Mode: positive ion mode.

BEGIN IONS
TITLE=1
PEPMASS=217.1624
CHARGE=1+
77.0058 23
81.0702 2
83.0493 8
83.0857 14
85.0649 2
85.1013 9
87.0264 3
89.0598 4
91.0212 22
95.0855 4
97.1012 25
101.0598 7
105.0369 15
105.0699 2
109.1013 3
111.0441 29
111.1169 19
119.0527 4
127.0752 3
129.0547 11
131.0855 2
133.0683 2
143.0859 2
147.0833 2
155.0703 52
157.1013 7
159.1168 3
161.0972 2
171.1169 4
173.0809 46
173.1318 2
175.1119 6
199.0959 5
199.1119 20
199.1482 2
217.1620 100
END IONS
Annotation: Best ion formula, uncertain: C12H25OS+. This scan alone may not settle the call. Observed at 527 s.

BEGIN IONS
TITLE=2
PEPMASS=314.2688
81.0700 14 C6H9+
83.0859 4 C6H11+
93.0701 7 C7H9+
95.0856 17 C7H11+
97.1012 6 C7H13+
105.0702 5 C8H9+
107.0859 8 C8H11+
109.1011 9 C8H13+
114.1278 34 C7H16N+
119.0855 6 C9H11+ loss of C9H25NO3
121.1011 9 C9H13+ loss of C9H23NO3
123.0805 5 C8H11O+ loss of C10H25NO2
123.1171 5 C9H15+ loss of C9H21NO3
133.1018 5 C10H13+ loss of C8H23NO3
135.1172 6 C10H15+ loss of C8H21NO3
140.1073 10 C8H14NO+ loss of C10H22O2
141.1277 7 C9H17O+ loss of C9H19NO2
145.1015 5 C11H13+ loss of C7H23NO3
149.0964 5 C10H13O+ loss of C8H23NO2
158.1178 31 C8H16NO2+ loss of C10H20O
163.1124 4 C11H15O+ loss of C7H21NO2
186.0807 4
191.1076 5
214.0752 8
219.1386 8
233.1535 8
237.1477 5
251.1641 7
261.1491 10
261.1859 5
278.2478 15 C18H32NO+ loss of 2 H2O
279.1602 18
279.1958 5
296.2610 50
297.1709 12
314.2711 100 C18H36NO3+ (precursor)
END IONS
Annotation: Ion C18H36NO3+, likely [M+H]+ of C18H35NO3; structure open. (p = 0.77). Observed at 482 s.

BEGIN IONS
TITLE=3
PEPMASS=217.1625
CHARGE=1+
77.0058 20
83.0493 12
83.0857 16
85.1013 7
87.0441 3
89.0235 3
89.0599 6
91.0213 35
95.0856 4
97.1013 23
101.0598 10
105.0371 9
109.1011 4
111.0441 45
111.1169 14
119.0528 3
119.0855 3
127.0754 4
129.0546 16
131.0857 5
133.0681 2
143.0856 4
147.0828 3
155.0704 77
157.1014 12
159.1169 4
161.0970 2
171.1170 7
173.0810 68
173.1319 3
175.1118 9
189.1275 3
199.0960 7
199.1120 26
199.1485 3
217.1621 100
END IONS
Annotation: Best ion formula, uncertain: C12H25OS+. This scan alone may not settle the call. Observed at 521 s.

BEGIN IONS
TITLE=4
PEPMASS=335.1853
81.0701 18 C6H9+
93.0699 14 C7H9+
95.0856 32 C7H11+
99.0442 39 C5H7O2+
105.0699 14 C8H9+
107.0856 19 C8H11+
109.1013 26 C8H13+
119.0857 25 C9H11+
121.1012 18 C9H13+
131.0856 15 C10H11+
133.1013 26 C10H13+
145.1013 19 C11H13+ loss of C8H14O5
147.1169 18 C11H15+ loss of C8H12O5
149.0962 21 C10H13O+ loss of C9H14O4
153.0548 34 C8H9O3+ loss of C11H18O2
159.1171 26 C12H15+ loss of C7H12O5
171.1170 24 C13H15+ loss of C6H12O5
173.1327 29 C13H17+ loss of C6H10O5
197.1326 15 C15H17+ loss of C4H10O5
199.1481 15 C15H19+ loss of C4H8O5
205.1225 31 C13H17O2+ loss of C6H10O3
209.1169 22 C12H17O3+ loss of C7H10O2
215.1435 14 C15H19O+ loss of C4H8O4
217.1223 18 C14H17O2+ loss of C5H10O3
219.1381 37 C14H19O2+ loss of C5H8O3
243.1381 35 C16H19O2+ loss of C3H8O3
253.1954 16
261.1488 34 C16H21O3+ loss of C3H6O2
271.1693 18 C18H23O2+ loss of CH2O2 + H2O
281.1902 15
299.1647 14 C19H23O3+ loss of 2 H2O
299.2009 51
305.2113 38
317.1749 25 C19H25O4+ loss of H2O
317.2115 100
335.1842 34 C19H27O5+ (precursor)
END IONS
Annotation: Composition C19H27O5+; not identified further. This scan alone may not settle the call. (p = 0.98). Observed at 485 s.

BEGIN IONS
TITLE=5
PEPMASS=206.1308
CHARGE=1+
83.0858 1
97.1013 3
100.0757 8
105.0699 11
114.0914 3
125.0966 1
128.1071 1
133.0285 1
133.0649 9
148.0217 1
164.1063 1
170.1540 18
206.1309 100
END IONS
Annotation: Mass differences fit HCl to 170.1540. Small ions: 170.1540 C10H20NO+, 114.0914 C6H12NO+, 105.0699 C8H9+, 100.0757 C5H10NO+, 97.1013 C7H13+, 83.0858 C6H11+. No confident formula. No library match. Observed at 506 s.

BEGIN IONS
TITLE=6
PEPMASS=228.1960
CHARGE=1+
81.0701 10 C6H9+ loss of C7H17NO2
82.0653 3
83.0857 8 C6H11+ loss of C7H15NO2
84.0810 33
93.0699 4 C7H9+ loss of C6H17NO2
95.0856 22 C7H11+ loss of C6H15NO2
97.0648 3
97.1012 7 C7H13+ loss of C6H13NO2
107.0856 3
109.1012 16 C8H13+ loss of C5H13NO2
110.0965 16
111.0806 3
119.0855 5 C9H11+ loss of C4H15NO2
123.1168 2
126.0551 2
128.0707 23
128.1070 100
133.1012 5 C10H13+ loss of C3H13NO2
137.0964 2
147.1169 3
151.1483 3
154.0860 4
172.0970 12
175.1483 17 C13H19+ loss of 2 H2O + NH3
193.1587 6 C13H21O+ loss of H2O + NH3
211.1691 3
228.1961 14 C13H26NO2+ (precursor)
END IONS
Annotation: Composition C13H26NO2+; not identified further. This scan alone may not settle the call. (p = 0.98). Observed at 506 s.

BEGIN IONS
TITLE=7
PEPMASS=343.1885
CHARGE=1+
81.0702 18 C6H9+
83.0857 39 C6H11+
93.0699 17 C7H9+
95.0493 13 C6H7O+
95.0857 30 C7H11+
97.0650 12 C6H9O+
98.9843 61 H4O4P+
101.0961 25 C6H13O+
105.0699 12 C8H9+
107.0856 19 C8H11+
109.0651 12 C7H9O+
109.1014 16 C8H13+
111.0804 12 C7H11O+
113.0962 100 C7H13O+
119.0857 19 C9H11+
121.1014 15 C9H13+
123.0816 14
124.9999 24 C2H6O4P+
133.1011 21 C10H13+
134.1048 15
135.0808 14 C9H11O+
135.1168 12 C10H15+
143.0105 46 C2H8O5P+
145.1012 17 C11H13+ loss of C3H19O7P
157.1017 15 C12H13+ loss of C2H19O7P
159.1171 15 C12H15+ loss of C2H17O7P
161.0964 12 C11H13O+ loss of C3H19O6P
171.1169 12 C13H15+ loss of CH17O7P
179.1072 15 C11H15O2+ loss of C3H17O5P
181.1177 27
197.1171 41 C11H17O3+ loss of C3H15O4P
199.0738 21 C6H16O5P+ loss of C8H16O2
243.0995 60 C8H20O6P+ loss of C6H12O
297.1862 13
325.1805 16
343.1913 43 C14H32O7P+ (precursor)
END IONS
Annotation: Best ion formula, uncertain: C14H32O7P+. (p = 0.75). Observed at 506 s.

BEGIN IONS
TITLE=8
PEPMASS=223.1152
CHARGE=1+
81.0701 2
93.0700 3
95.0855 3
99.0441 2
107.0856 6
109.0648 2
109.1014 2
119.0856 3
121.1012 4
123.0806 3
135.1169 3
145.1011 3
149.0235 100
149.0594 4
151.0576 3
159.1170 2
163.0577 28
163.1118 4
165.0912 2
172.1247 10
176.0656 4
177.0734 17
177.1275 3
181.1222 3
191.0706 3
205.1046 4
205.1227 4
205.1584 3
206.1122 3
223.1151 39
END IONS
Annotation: Composition C13H19OS+; not identified further. This scan alone may not settle the call. Much of the strong signal is not assigned to this ion. Observed at 487 s.

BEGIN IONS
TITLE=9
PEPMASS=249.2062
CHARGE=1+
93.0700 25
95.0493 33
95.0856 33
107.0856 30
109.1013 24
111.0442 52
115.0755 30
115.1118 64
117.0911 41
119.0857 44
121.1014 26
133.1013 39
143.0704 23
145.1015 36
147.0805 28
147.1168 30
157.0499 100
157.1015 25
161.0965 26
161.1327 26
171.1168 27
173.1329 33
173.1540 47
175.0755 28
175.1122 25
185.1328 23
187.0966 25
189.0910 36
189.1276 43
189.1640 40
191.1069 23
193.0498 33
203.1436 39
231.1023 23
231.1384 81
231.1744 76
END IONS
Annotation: Best ion formula, uncertain: C13H29O4+. Much of the strong signal is not assigned to this ion. Observed at 502 s.

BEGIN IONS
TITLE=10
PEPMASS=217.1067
83.0493 19 C5H7O+ loss of C5H10O4
83.0857 3
85.0649 3
89.0234 3
89.0598 9 C4H9O2+ loss of C6H8O3
101.0598 15 C5H9O2+ loss of C5H8O3
105.0699 2
107.0855 2
111.0442 61 C6H7O2+ loss of C4H10O3
119.0854 2
127.0756 5 C7H11O2+ loss of C3H6O3
129.0547 22 C6H9O3+ loss of C4H8O2
131.0856 3
133.1012 2
143.0855 3
155.0704 100 C8H11O3+ loss of C2H6O2
157.1012 5
159.0808 2
159.1170 6
171.1171 8
173.0810 87 C8H13O4+ loss of C2H4O
173.1319 4
175.1118 3
189.1275 3
199.0961 9 C10H15O4+ loss of H2O
199.1121 3
199.1480 3
217.1066 63 C10H17O5+ (precursor)
END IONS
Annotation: Tentatively Lactone G (AA-DEG), O=C1CCCCC(=O)OCCOCCO1 or a related isomer (C10H16O5, [M+H]+). (p = 0.61). Observed at 482 s.
Structure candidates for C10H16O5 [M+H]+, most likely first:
Lactone G (AA-DEG), O=C1CCCCC(=O)OCCOCCO1 (44%)
something else (56%)

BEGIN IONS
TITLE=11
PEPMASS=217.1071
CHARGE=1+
81.0701 3
83.0493 18 C5H7O+ loss of C5H10O4
83.0857 4 C6H11+ loss of C4H6O5
85.0651 3
89.0235 3
89.0598 8 C4H9O2+ loss of C6H8O3
93.0699 3
95.0858 3
97.1013 3
101.0598 15 C5H9O2+ loss of C5H8O3
105.0700 4
107.0856 3
111.0442 59 C6H7O2+ loss of C4H10O3
119.0856 5 C9H11+ loss of CH6O5
121.1011 3
127.0755 5 C7H11O2+ loss of C3H6O3
129.0547 21 C6H9O3+ loss of C4H8O2
131.0856 4
133.1015 3
143.0856 6
145.1012 3
147.0553 9
155.0704 100 C8H11O3+ loss of C2H6O2
157.1014 16
159.0807 7
159.1169 10
161.0964 4
171.1169 11
173.0810 81 C8H13O4+ loss of C2H4O
173.1320 5
175.1118 7
189.0911 6
199.0961 8 C10H15O4+ loss of H2O
199.1120 19
199.1485 11
217.1071 58 C10H17O5+ (precursor)
END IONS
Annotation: Tentatively Lactone G (AA-DEG), O=C1CCCCC(=O)OCCOCCO1 or a related isomer (C10H16O5, [M+H]+). (p = 0.54). Observed at 494 s.
Structure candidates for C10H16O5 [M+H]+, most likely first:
Lactone G (AA-DEG), O=C1CCCCC(=O)OCCOCCO1 (27%)
something else (73%)

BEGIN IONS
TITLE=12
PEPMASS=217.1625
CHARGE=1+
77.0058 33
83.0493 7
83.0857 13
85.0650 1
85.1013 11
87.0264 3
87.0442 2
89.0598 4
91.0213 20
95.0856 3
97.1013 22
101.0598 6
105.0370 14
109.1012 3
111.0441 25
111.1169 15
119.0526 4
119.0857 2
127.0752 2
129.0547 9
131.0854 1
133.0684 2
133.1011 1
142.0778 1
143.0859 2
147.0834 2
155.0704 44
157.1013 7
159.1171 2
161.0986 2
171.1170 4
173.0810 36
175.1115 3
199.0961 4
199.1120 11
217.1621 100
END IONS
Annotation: Best ion formula, uncertain: C12H25OS+. This scan alone may not settle the call. Observed at 533 s.

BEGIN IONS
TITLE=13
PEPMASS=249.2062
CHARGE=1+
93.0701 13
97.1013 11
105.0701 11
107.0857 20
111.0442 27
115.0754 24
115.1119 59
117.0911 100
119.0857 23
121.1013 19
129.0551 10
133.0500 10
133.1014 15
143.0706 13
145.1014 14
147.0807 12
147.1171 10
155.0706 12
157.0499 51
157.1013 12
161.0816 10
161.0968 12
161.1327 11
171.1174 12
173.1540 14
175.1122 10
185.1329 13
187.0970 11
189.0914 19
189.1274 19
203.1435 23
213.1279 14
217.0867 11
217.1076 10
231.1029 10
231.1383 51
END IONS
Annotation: Best ion formula, uncertain: C13H29O4+. This scan alone may not settle the call. Observed at 490 s.

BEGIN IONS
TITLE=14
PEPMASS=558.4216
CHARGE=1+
89.0599 3
97.0648 2
99.0443 3
99.0806 5 C6H11O+
101.0962 3
115.0755 11 C6H11O2+
117.0911 100 C6H13O2+
175.1331 44 C9H19O3+
233.1749 13 C12H25O4+
251.1852 2
291.2174 3
541.3940 3
END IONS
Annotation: Tentatively PPG (9), CC(O)COC(C)COC(C)COC(C)COC(C)COC(C)COC(C)COC(C)COC(C)CO (C27H56O10, [M+NH4]+). (p = 0.67). Observed at 513 s.
Structure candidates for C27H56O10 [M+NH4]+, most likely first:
PPG (9), CC(O)COC(C)COC(C)COC(C)COC(C)COC(C)COC(C)COC(C)COC(C)CO (67%)
something else (33%)

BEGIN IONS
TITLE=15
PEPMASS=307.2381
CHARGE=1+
191.1543 2
261.2326 22 C17H29N2+ loss of CH2O2
289.2274 100 C18H29N2O+ loss of H2O
307.2379 57 C18H31N2O2+ (precursor)
END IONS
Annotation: Ion C18H31N2O2+, likely [M+H]+ of C18H30N2O2; structure open. (p = 0.80). Observed at 528 s.

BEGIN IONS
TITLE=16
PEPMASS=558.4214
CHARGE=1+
87.0442 5 C4H7O2+
89.0599 2
97.0649 2
99.0806 5 C6H11O+
101.0963 4 C6H13O+
115.0755 14 C6H11O2+
117.0911 100 C6H13O2+
175.1331 40 C9H19O3+
233.1750 16 C12H25O4+
251.1859 2
291.2176 3
541.3962 3
END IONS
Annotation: Tentatively PPG (9), CC(O)COC(C)COC(C)COC(C)COC(C)COC(C)COC(C)COC(C)COC(C)CO (C27H56O10, [M+NH4]+). Class: Organooxygen compounds. (p = 0.67). Observed at 518 s.
Structure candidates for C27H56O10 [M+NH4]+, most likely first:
PPG (9), CC(O)COC(C)COC(C)COC(C)COC(C)COC(C)COC(C)COC(C)COC(C)CO (67%)
something else (33%)

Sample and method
Source given for the study: environmental samples
Mass spectrometer: Q Exactive
Study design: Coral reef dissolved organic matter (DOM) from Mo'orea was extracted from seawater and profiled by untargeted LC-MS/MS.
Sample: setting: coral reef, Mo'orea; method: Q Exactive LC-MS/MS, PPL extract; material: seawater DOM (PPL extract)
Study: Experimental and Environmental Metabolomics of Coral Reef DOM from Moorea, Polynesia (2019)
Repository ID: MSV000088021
